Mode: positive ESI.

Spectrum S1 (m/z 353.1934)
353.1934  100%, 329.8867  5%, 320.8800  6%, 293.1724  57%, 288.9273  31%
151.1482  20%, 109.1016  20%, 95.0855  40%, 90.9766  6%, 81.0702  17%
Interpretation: Tentative composition C17H30NaO6+. Eluted at 5.9 min.
Ranked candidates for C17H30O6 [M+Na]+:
- CC(=O)OC1C(C(C)(C)O)CC2C(C)(O)C(O)CCC2(C)C1O: 12%
- other: 88%

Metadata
Acquired on: Q Exactive
Study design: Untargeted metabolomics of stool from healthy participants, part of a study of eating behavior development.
Method: C18 RP-UHPLC, Q Exactive, positive mode
Run type: blank
Data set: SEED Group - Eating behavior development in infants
